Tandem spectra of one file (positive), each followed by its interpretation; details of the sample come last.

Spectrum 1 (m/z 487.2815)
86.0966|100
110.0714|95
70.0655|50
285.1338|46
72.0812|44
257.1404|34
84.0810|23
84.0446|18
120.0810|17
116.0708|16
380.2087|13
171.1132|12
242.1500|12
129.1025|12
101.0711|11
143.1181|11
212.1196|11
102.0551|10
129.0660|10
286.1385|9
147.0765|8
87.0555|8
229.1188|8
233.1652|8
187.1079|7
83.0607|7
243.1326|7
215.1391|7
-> Small ions: 147.0765 C5H11N2O3+, 116.0708 C5H10NO2+, 102.0551 C4H8NO2+, 101.0711 C4H9N2O+, 87.0555 C3H7N2O+, 86.0966 C5H12N+, 84.0810 C5H10N+, 84.0446 C4H6NO+, 83.0607 C4H7N2+, 72.0812 C4H10N+, 70.0655 C4H8N+. Possible markers: 86.0966 (leucine or isoleucine immonium), 84.0810 (lysine or pipecolate immonium), 84.0446 (glutamate or glutamine fragment). No formula scored well. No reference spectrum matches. RT 1.9 min.

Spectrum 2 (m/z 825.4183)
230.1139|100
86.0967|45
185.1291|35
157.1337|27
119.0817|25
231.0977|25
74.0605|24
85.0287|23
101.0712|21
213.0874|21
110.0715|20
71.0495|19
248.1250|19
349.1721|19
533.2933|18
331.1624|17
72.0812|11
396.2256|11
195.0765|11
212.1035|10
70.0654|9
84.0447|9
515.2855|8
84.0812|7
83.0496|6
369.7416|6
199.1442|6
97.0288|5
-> Small ions: 101.0712 C4H9N2O+, 86.0967 C5H12N+, 85.0287 C4H5O2+, 84.0812 C5H10N+, 84.0447 C4H6NO+, 83.0496 C5H7O+, 74.0605 C3H8NO+, 72.0812 C4H10N+, 70.0654 C4H8N+. Possible markers: 86.0967 (leucine or isoleucine immonium). No formula scored well. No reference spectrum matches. RT 1.6 min.

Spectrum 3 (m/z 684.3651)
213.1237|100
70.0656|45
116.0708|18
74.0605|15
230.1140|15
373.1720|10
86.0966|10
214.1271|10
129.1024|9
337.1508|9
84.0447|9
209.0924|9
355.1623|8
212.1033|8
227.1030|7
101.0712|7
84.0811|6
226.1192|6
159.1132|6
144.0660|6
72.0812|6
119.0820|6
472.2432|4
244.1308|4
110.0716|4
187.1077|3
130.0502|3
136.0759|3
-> Small ions: 144.0660 C6H10NO3+, 116.0708 C5H10NO2+, 101.0712 C4H9N2O+, 86.0966 C5H12N+, 84.0811 C5H10N+, 84.0447 C4H6NO+, 74.0605 C3H8NO+, 72.0812 C4H10N+, 70.0656 C4H8N+. Possible markers: 70.0656 (proline immonium). No formula scored well. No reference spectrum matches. RT 1.9 min.

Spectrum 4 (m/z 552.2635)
70.0656|100 C4H8N+
86.0967|89 C5H12N+
72.0812|50 C4H10N+
84.0811|40 C5H10N+
136.0759|36 C8H10NO+
116.0708|34 C5H10NO2+
84.0447|28 C4H6NO+
120.0809|25
279.1335|23
110.0716|23 C5H8N3+
129.1023|15 C6H13N2O+
102.0552|14 C4H8NO2+
74.0604|13 C3H8NO+
101.0712|12 C4H9N2O+
104.0529|10
56.0501|9 C3H6N+
130.0865|9 C6H12NO2+
157.1341|7 C8H17N2O+
129.0659|7 C5H9N2O2+
197.1292|7
147.0770|7 C5H11N2O3+
60.0449|7 C2H6NO+
258.1081|7
159.0762|7 C6H11N2O3+
88.0394|7 C3H6NO2+
173.0925|6 C7H13N2O3+
187.1078|6 C8H15N2O3+
132.1021|6 C6H14NO2+
-> C23H39N5NaO9+; most likely C23H39N5O9 as [M+Na]+. No structure assigned. Another ion of the same compound would help confirm this. RT 1.9 min.

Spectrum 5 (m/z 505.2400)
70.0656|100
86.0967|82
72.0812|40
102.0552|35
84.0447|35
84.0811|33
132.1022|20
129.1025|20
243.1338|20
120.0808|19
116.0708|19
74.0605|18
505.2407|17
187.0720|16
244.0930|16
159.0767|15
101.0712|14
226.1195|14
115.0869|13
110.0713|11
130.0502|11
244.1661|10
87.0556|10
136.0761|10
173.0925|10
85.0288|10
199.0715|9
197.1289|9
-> Small ions: 130.0502 C5H8NO3+, 116.0708 C5H10NO2+, 115.0869 C5H11N2O+, 102.0552 C4H8NO2+, 101.0712 C4H9N2O+, 87.0556 C3H7N2O+, 86.0967 C5H12N+, 85.0288 C4H5O2+, 84.0811 C5H10N+, 84.0447 C4H6NO+, 74.0605 C3H8NO+, 72.0812 C4H10N+, 70.0656 C4H8N+. Possible markers: 86.0967 (leucine or isoleucine immonium), 84.0811 (lysine or pipecolate immonium), 84.0447 (glutamate or glutamine fragment). Ranked ion formulas (unconfirmed): C22H37N2O11+ (97% of fragment height). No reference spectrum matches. RT 1.5 min.

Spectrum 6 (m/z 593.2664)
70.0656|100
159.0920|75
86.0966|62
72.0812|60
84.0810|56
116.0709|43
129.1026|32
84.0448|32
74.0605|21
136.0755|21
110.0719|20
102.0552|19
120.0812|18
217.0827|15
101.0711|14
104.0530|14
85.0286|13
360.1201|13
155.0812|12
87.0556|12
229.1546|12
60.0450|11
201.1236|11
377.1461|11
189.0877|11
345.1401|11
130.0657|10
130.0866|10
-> Small ions: 159.0920 C10H11N2+, 130.0657 C9H8N+, 116.0709 C5H10NO2+, 102.0552 C4H8NO2+, 101.0711 C4H9N2O+, 87.0556 C3H7N2O+, 86.0966 C5H12N+, 85.0286 C4H5O2+, 84.0810 C5H10N+, 84.0448 C4H6NO+, 74.0605 C3H8NO+, 72.0812 C4H10N+, 70.0656 C4H8N+, 60.0450 C2H6NO+. Possible markers: 159.0920 (tryptophan immonium), 86.0966 (leucine or isoleucine immonium), 84.0810 (lysine or pipecolate immonium). Ranked ion formulas (unconfirmed): C24H41N4O13+ (93% of fragment height). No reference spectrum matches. RT 1.7 min.

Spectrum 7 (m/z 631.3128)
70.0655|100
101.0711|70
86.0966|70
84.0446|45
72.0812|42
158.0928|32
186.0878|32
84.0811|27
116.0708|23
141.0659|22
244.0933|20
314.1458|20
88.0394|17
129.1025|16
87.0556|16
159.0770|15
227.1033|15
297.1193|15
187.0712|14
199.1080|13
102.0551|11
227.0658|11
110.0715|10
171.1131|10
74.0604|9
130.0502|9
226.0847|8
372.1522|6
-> Small ions: 141.0659 C6H9N2O2+, 130.0502 C5H8NO3+, 116.0708 C5H10NO2+, 102.0551 C4H8NO2+, 101.0711 C4H9N2O+, 88.0394 C3H6NO2+, 87.0556 C3H7N2O+, 86.0966 C5H12N+, 84.0811 C5H10N+, 84.0446 C4H6NO+, 74.0604 C3H8NO+, 72.0812 C4H10N+, 70.0655 C4H8N+. Possible markers: 86.0966 (leucine or isoleucine immonium), 84.0811 (lysine or pipecolate immonium), 84.0446 (glutamate or glutamine fragment). No formula scored well. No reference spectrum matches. RT 1.6 min.

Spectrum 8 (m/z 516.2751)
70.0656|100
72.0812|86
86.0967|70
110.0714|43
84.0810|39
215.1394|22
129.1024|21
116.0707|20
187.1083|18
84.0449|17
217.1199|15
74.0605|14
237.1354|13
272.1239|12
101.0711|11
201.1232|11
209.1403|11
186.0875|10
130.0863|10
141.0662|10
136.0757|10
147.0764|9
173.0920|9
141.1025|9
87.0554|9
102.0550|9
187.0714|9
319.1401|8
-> Small ions: 173.0920 C7H13N2O3+, 147.0764 C5H11N2O3+, 116.0707 C5H10NO2+, 102.0550 C4H8NO2+, 101.0711 C4H9N2O+, 87.0554 C3H7N2O+, 86.0967 C5H12N+, 84.0810 C5H10N+, 84.0449 C4H6NO+, 74.0605 C3H8NO+, 72.0812 C4H10N+, 70.0656 C4H8N+. Possible markers: 86.0967 (leucine or isoleucine immonium), 84.0810 (lysine or pipecolate immonium), 84.0449 (glutamate or glutamine fragment). No formula scored well. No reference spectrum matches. RT 1.5 min.

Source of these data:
Species: Mus musculus
Instrument: QExactive
Preparation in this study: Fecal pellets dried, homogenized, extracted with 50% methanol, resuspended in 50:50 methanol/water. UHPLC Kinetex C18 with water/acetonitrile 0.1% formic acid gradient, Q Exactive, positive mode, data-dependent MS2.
This injection: strain: DBA/2J; material: feces; time: 2 weeks
Project: Mouse Paroxetine administration
MassIVE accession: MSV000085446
